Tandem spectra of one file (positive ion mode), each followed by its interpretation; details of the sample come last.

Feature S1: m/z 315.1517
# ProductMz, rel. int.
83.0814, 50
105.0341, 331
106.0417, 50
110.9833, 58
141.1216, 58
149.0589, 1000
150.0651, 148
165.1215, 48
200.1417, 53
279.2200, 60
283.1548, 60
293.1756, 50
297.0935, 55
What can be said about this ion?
Best ion formula, uncertain: C17H24NaO4+. (p = 0.54). RT 6.2 min.
Annotated peaks: 149.0589 C9H9O2+ loss of C8H15NaO2; 105.0341 C7H5O+
Candidates for C17H24O4 [M+Na]+, with the chance of each: 2-octanoyloxyethyl benzoate, CCCCCCCC(=O)OCCOC(=O)c1ccccc1: 20%; 2-(2-ethylhexanoyloxy)ethyl benzoate, CCCCC(CC)C(=O)OCCOC(=O)c1ccccc1: 5%; not listed: 75%

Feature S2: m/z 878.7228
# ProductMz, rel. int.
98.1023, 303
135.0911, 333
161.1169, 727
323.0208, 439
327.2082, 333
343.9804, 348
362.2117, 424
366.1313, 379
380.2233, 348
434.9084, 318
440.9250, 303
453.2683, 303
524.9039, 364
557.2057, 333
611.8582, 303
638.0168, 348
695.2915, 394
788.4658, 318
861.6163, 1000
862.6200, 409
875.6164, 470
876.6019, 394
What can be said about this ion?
Best ion formula, uncertain: C56H96NO6+. RT 6.8 min.

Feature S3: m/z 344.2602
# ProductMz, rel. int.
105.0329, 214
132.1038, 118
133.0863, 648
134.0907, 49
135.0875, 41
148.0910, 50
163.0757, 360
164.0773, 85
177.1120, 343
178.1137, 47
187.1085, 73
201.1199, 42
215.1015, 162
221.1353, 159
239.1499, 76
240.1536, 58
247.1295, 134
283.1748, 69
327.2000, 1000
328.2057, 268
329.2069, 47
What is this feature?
Best ion formula, uncertain: C22H34NO2+. This scan alone may not settle the call. Much of the strong signal is not assigned to this ion. RT 2.3 min.

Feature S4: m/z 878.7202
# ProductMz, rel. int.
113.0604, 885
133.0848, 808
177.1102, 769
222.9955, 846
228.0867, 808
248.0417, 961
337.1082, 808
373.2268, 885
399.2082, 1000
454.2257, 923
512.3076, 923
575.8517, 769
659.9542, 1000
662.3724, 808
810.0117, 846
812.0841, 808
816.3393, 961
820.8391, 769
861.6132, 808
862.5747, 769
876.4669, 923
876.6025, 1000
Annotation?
Best ion formula, uncertain: C56H96NO6+. This scan alone may not settle the call. RT 6.5 min.

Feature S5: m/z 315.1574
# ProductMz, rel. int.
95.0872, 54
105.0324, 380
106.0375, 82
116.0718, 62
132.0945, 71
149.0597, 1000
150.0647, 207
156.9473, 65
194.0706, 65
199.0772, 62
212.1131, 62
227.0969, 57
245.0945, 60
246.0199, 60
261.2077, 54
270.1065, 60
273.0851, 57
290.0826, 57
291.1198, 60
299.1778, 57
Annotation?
Best ion formula, uncertain: C17H24NaO4+. (p = 0.54). RT 1.7 min.
Annotated peaks: 149.0597 C9H9O2+ loss of C8H15NaO2
Candidates for C17H24O4 [M+Na]+, with the chance of each: 2-octanoyloxyethyl benzoate, CCCCCCCC(=O)OCCOC(=O)c1ccccc1: 19%; 2-(2-ethylhexanoyloxy)ethyl benzoate, CCCCC(CC)C(=O)OCCOC(=O)c1ccccc1: 5%; not listed: 76%

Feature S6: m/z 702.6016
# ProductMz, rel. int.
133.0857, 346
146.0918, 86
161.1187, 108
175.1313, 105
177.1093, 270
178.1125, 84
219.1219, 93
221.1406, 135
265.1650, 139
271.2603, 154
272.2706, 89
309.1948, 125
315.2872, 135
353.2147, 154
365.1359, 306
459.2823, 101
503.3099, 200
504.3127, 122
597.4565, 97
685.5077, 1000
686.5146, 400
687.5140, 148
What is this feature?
Best ion formula, uncertain: C44H80NO5+. RT 6.7 min.

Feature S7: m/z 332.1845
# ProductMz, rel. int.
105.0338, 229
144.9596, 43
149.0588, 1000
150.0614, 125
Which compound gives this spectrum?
Best ion formula, uncertain: C19H26NO4+. This scan alone may not settle the call. (p = 0.69). RT 9.4 min.
Annotated peaks: 149.0588 C9H9O2+ loss of C10H17NO2; 105.0338 C7H5O+

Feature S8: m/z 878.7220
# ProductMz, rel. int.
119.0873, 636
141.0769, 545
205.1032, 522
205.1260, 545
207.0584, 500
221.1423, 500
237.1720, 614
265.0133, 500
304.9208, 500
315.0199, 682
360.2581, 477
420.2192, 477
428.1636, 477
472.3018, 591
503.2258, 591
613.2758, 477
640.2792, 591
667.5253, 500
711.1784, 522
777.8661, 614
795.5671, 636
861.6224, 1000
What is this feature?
Best ion formula, uncertain: C56H96NO6+. RT 6.6 min.

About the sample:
Species: Homo sapiens
Acquired on: maXis
Run details: material: skin swab
Title: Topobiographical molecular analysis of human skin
